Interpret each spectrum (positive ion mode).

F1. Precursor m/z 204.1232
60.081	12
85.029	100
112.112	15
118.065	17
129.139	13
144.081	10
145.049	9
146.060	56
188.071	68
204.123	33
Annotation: Composition C9H18NO4+; not identified further. Elutes at 49 s.

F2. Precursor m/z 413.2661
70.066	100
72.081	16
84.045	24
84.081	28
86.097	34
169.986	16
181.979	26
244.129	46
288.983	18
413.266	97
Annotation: By mass alone: 86.097 C5H12N+, 84.081 C5H10N+, 84.045 C4H6NO+, 72.081 C4H10N+, 70.066 C4H8N+. Often a marker: 84.081 (lysine or pipecolate immonium), 84.045 (glutamate or glutamine fragment), 70.066 (proline immonium); isomers are possible. Elutes at 50 s.

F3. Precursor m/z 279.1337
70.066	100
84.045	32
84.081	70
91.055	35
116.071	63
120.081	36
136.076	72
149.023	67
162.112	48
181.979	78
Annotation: [M+H]+ of C14H18N2O4; a weak lead is tyrosyl-proline, NC(Cc1ccc(O)cc1)C(=O)N1CCCC1C(=O)O or something close to it. This scan alone may not settle the call. Elutes at 50 s.
Ranked candidates for C14H18N2O4 [M+H]+: 27% tyrosyl-proline, NC(Cc1ccc(O)cc1)C(=O)N1CCCC1C(=O)O; 73% none of these
Peak formulas, by exact mass: 149.023: C8H5O3+ loss of C6H14N2O; 136.076: C8H10NO+ loss of C6H9NO3; 120.081: C8H10N+ loss of C6H9NO4; 116.071: C5H10NO2+ loss of C9H9NO2; 91.055: C7H7+ loss of C7H12N2O4; 84.081: C5H10N+ loss of C9H9NO4; 84.045: C4H6NO+ loss of C10H13NO3; 70.066: C4H8N+

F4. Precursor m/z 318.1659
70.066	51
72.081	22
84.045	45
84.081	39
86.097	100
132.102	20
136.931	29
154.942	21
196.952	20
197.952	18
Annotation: Ion formula probably C13H24N3O6+. This scan alone may not settle the call. Elutes at 51 s.
Ranked candidates for C13H23N3O6 [M+H]+: 12% Glu-Gly-Ile, CCC(C)C(NC(=O)CNC(=O)C(N)CCC(=O)O)C(=O)O; 6% Gly-Glu-Ile, CCC(C)C(NC(=O)C(CCC(=O)O)NC(=O)CN)C(=O)O; 4% Leu-Gly-Glu, CC(C)CC(N)C(=O)NCC(=O)NC(CCC(=O)O)C(=O)O; 78% none of these
Peak formulas, by exact mass: 132.102: C6H14NO2+ loss of C7H10N2O4; 86.097: C5H12N+; 84.081: C5H10N+; 84.045: C4H6NO+; 72.081: C4H10N+; 70.066: C4H8N+

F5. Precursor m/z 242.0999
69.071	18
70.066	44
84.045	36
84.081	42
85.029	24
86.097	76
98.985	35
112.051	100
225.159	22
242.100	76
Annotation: Ion formula probably C9H17NNaO5+. This scan alone may not settle the call. Elutes at 51 s.
Ranked candidates for C9H17NO5 [M+Na]+: 15% pantothenic acid, CC(C)(CO)C(O)C(=O)NCCC(=O)O; 85% none of these
Peak formulas, by exact mass: 242.100: precursor; 86.097: C5H12N+ loss of C4H5NaO5; 85.029: C4H5O2+ loss of C5H12NNaO3; 84.081: C5H10N+ loss of C4H7NaO5; 84.045: C4H6NO+ loss of C5H11NaO4; 70.066: C4H8N+ loss of C5H9NaO5; 69.071: C5H9+ loss of C4H8NNaO5

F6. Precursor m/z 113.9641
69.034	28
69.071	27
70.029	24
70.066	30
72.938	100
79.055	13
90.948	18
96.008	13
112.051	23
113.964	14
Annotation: No confident match or formula. Elutes at 51 s.

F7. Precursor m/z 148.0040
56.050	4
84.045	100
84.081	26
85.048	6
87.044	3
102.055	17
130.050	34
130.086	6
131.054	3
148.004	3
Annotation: Ion formula probably C2H7NNaO3S+. This spectrum alone may not be enough to confirm it. Much of the strong signal is not assigned to this ion. Elutes at 51 s.

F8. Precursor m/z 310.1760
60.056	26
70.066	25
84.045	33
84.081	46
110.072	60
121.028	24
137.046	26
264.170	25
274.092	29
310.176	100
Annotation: Ion formula probably C15H24N3O4+. Elutes at 53 s.
Peak formulas, by exact mass: 310.176: precursor; 121.028: C7H5O2+ loss of C8H19N3O2; 110.072: C5H8N3+; 84.081: C5H10N+; 84.045: C4H6NO+; 70.066: C4H8N+

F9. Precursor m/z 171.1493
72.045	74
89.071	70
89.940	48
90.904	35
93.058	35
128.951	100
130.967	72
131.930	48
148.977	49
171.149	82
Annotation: Ion formula probably C9H19N2O+. This scan alone may not settle the call. Much of the strong signal is not assigned to this ion. Elutes at 55 s.

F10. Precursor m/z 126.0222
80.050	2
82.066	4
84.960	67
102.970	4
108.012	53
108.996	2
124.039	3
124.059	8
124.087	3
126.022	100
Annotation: Composition C2H8NO3S+; not identified further. Elutes at 55 s.

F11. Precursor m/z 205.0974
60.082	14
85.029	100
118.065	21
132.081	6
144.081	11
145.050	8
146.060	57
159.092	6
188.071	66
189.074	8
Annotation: [M+H]+ of C11H12N2O2, probably Tryptophan, NC(Cc1c[nH]c2ccccc12)C(=O)O. Class: Indoles and derivatives. Elutes at 56 s.
Ranked candidates for C11H12N2O2 [M+H]+: 82% Tryptophan, NC(Cc1c[nH]c2ccccc12)C(=O)O; 18% none of these
Peak formulas, by exact mass: 188.071: C11H10NO2+ loss of NH3; 159.092: C10H11N2+ tryptophan immonium; 146.060: C9H8NO+ loss of C2H5NO; 144.081: C10H10N+ loss of CH3NO2; 132.081: C9H10N+ from *Cc1c[nH]c2ccccc12; 118.065: C8H8N+ from *c1c[nH]c2ccccc12; 85.029: C4H5O2+ loss of C7H8N2

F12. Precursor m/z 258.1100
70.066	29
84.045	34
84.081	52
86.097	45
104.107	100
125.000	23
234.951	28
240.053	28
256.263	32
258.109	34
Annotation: Ion formula probably C8H21NO6P+. Class: Glycerophospholipids. Elutes at 56 s.
Peak formulas, by exact mass: 258.109: precursor; 125.000: C2H6O4P+ loss of C6H15NO2; 104.107: C5H14NO+ loss of C3H7O5P; 86.097: C5H12N+ loss of C3H9O6P; 84.081: C5H10N+ loss of C3H11O6P; 84.045: C4H6NO+ loss of C4H15O5P; 70.066: C4H8N+ loss of C4H13O6P

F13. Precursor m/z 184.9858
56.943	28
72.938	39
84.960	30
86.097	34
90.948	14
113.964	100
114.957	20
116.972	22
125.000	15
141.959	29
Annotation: Likely inorganic or metal-containing ion. Elutes at 56 s.

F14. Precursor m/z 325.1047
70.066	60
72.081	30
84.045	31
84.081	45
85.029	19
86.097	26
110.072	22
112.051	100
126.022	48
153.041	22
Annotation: By mass alone: 112.051 C4H6N3O+, 110.072 C5H8N3+, 86.097 C5H12N+, 85.029 C4H5O2+, 84.081 C5H10N+, 84.045 C4H6NO+, 72.081 C4H10N+, 70.066 C4H8N+. Often a marker: 110.072 (histidine immonium), 86.097 (leucine or isoleucine immonium), 84.081 (lysine or pipecolate immonium); isomers are possible. Elutes at 56 s.

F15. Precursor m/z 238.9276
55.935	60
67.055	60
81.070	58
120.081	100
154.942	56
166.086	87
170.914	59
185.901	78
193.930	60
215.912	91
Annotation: Likely inorganic or metal-containing ion. This scan alone may not settle the call. Elutes at 57 s.

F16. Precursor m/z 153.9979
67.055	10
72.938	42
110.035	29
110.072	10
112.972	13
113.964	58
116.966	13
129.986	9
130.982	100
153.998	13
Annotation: Likely inorganic or metal-containing ion. This scan alone may not settle the call. Elutes at 57 s.

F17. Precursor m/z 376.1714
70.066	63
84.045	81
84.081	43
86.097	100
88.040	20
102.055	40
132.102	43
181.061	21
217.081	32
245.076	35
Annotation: C15H26N3O8+; most likely C15H25N3O8 as [M+H]+. No structure assigned. Class: Polypeptides. Elutes at 57 s.
Ranked candidates for C15H25N3O8 [M+H]+: 12% Asp-Glu-Ile, CCC(C)C(NC(=O)C(CCC(=O)O)NC(=O)C(N)CC(=O)O)C(=O)O; 10% Asp-Glu-Leu, CC(C)CC(NC(=O)C(CCC(=O)O)NC(=O)C(N)CC(=O)O)C(=O)O; 3% Glu-Asp-Leu, CC(C)CC(NC(=O)C(CC(=O)O)NC(=O)C(N)CCC(=O)O)C(=O)O; 75% none of these
Peak formulas, by exact mass: 245.076: C9H13N2O6+ loss of C6H13NO2; 181.061: C8H9N2O3+ loss of C7H17NO5; 132.102: C6H14NO2+; 102.055: C4H8NO2+; 88.040: C3H6NO2+; 86.097: C5H12N+; 84.081: C5H10N+; 84.045: C4H6NO+; 70.066: C4H8N+

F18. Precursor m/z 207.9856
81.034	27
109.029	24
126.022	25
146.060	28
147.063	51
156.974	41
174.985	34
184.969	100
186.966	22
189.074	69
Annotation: No confident match or formula. Elutes at 57 s.

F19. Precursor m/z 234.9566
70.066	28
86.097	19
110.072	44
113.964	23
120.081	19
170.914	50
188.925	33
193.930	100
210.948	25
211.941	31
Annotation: Likely inorganic or metal-containing ion. Elutes at 57 s.

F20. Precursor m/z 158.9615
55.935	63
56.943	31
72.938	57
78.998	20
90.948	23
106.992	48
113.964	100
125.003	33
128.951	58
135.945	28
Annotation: Likely inorganic or metal-containing ion. Elutes at 58 s.

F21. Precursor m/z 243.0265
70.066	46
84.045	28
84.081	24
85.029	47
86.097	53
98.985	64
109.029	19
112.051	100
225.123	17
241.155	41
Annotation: By mass alone: 112.051 C4H6N3O+, 109.029 C6H5O2+, 85.029 C4H5O2+, 84.045 C4H6NO+. Often a marker: 84.045 (glutamate or glutamine fragment); isomers are possible. Elutes at 58 s.

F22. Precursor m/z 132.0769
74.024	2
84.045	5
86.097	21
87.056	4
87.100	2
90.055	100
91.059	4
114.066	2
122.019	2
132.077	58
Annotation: [M+H]+ of C4H9N3O2, probably Creatine, CN(CC(=O)O)C(=N)N. Class: Carboxylic acids and derivatives. Elutes at 59 s.
Ranked candidates for C4H9N3O2 [M+H]+: 89% Creatine, CN(CC(=O)O)C(=N)N; 11% none of these
Peak formulas, by exact mass: 132.077: precursor; 90.055: C3H8NO2+ loss of CH2N2; 87.056: C3H7N2O+ loss of CH3NO

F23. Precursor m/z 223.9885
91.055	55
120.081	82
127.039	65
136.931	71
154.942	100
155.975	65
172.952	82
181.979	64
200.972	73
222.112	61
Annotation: Likely inorganic or metal-containing ion. This scan alone may not settle the call. Elutes at 60 s.

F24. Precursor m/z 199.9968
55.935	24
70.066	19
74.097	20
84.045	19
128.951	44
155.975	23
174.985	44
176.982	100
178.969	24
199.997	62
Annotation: Likely inorganic or metal-containing ion. Elutes at 61 s.

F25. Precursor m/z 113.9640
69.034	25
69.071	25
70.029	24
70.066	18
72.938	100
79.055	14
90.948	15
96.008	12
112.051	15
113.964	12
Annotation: Unknown. Elutes at 62 s.

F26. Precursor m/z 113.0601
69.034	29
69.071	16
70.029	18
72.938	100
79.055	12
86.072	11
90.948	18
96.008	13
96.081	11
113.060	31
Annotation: Ion formula probably C6H9O2+. May be an in-source fragment. Elutes at 62 s.

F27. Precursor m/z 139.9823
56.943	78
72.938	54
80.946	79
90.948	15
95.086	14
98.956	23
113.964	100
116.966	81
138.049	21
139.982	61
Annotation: Likely inorganic or metal-containing ion. Elutes at 63 s.

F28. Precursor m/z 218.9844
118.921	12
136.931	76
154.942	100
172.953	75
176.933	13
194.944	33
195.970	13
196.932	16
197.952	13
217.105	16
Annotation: Likely inorganic or metal-containing ion. Elutes at 63 s.

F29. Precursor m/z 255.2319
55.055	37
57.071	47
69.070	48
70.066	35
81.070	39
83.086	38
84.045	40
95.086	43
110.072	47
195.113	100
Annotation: By mass alone: 95.086 C7H11+, 83.086 C6H11+, 81.070 C6H9+, 69.070 C5H9+, 57.071 C4H9+, 55.055 C4H7+. Elutes at 63 s.

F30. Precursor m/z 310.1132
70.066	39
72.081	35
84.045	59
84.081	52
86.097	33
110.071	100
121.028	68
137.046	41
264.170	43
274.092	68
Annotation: Composition C11H20NO9+; not identified further. Elutes at 63 s.
Peak formulas, by exact mass: 274.092: C11H16NO7+ loss of 2 H2O; 137.046: C4H9O5+ loss of C7H11NO4; 121.028: C7H5O2+ loss of C4H15NO7; 86.097: C5H12N+; 84.081: C5H10N+; 84.045: C4H6NO+; 72.081: C4H10N+; 70.066: C4H8N+

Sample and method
Species: Mus musculus
Acquired on: Q Exactive
Preparation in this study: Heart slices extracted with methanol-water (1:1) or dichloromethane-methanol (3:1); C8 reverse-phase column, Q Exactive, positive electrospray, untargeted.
Latitude and longitude as deposited: 35.19 N, 97.44 W
Material: heart slices
Method: C8 column, positive mode, Q Exactive
Extract: methanol-water (1:1)
Data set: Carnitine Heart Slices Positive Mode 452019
